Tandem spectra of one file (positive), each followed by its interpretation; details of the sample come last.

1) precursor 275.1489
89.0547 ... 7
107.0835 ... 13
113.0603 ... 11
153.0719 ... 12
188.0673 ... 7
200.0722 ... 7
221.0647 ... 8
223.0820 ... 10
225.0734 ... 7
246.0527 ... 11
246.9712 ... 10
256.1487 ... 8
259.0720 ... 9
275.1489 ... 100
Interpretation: Best ion formula, uncertain: C13H23O6+. Another ion of the same compound would help confirm this. Observed at 1.8 min.

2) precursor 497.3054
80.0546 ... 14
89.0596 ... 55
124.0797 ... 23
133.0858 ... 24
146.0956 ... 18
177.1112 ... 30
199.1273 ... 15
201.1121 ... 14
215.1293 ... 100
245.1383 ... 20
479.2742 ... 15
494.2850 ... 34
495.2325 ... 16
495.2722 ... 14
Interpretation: Fragments with one fitting formula: 133.0858 C6H13O3+, 89.0596 C4H9O2+. Observed at 3.7 min.

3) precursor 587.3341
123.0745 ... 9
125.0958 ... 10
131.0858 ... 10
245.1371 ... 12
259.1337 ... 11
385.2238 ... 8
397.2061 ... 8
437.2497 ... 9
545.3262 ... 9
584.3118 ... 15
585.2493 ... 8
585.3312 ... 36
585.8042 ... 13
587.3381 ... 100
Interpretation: Fragments with one fitting formula: 131.0858 C10H11+, 125.0958 C8H13O+. Observed at 4.3 min.

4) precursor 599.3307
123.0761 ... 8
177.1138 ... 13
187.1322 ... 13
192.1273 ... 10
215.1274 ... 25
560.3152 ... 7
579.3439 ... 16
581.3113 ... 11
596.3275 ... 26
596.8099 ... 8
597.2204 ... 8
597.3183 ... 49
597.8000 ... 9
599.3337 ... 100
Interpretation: Not annotated. Observed at 4.5 min.

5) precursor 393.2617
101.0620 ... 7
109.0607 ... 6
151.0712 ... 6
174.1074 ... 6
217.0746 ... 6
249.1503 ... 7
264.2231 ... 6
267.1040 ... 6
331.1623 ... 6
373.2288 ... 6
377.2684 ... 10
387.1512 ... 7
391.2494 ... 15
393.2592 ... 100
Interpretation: Unassigned. Observed at 5.3 min.

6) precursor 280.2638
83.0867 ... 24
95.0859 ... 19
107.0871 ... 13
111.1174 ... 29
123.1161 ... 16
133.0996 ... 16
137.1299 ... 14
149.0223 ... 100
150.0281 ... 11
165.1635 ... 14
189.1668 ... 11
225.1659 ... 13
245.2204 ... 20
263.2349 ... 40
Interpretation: Best ion formula, uncertain: C18H34NO+. Much of the strong signal is not assigned to this ion. Observed at 6.1 min.

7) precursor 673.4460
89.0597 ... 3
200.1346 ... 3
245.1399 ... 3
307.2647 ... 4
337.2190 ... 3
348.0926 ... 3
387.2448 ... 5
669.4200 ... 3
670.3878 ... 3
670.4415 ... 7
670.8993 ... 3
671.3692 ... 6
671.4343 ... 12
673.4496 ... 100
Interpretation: Fragments with one fitting formula: 89.0597 C4H9O2+. Observed at 6.1 min.

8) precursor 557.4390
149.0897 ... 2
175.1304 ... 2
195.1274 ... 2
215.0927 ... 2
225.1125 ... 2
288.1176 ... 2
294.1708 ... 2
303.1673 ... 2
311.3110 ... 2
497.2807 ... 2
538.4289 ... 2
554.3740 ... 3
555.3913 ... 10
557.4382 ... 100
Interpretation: Best ion formula, uncertain: C30H62NaO7+. Another ion of the same compound would help confirm this. Observed at 8.2 min.

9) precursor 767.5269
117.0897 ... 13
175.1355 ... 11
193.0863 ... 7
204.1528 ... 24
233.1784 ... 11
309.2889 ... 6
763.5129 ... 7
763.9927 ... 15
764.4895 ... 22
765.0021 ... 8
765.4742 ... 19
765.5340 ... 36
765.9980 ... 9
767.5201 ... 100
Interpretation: Unknown. Observed at 8.3 min.

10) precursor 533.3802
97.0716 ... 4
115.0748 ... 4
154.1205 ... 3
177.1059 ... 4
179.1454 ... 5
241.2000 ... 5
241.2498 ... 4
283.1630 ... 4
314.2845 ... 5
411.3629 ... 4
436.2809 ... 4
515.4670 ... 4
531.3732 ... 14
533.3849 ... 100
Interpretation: Fragments with one fitting formula: 115.0748 C6H11O2+. Observed at 8.4 min.

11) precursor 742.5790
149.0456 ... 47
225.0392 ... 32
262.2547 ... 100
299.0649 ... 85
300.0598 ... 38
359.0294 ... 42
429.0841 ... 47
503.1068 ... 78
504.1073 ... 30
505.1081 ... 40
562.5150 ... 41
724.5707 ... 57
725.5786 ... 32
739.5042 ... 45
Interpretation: Mass differences fit C6H12O6 to 562.5150. Fragments with one fitting formula: 149.0456 C6H5N4O+. Observed at 8.8 min.

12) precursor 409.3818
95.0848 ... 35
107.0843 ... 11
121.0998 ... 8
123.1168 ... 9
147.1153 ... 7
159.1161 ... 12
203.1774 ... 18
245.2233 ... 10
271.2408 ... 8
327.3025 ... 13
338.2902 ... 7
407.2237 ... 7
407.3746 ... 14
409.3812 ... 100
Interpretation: The ion is C30H49+. A better scan would help confirm this. Observed at 9.0 min.

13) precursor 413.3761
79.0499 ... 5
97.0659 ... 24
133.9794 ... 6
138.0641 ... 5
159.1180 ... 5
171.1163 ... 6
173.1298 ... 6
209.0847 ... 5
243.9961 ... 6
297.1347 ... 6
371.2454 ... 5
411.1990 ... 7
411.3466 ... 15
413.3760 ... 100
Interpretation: Fragments with one fitting formula: 171.1163 C13H15+. Observed at 9.7 min.
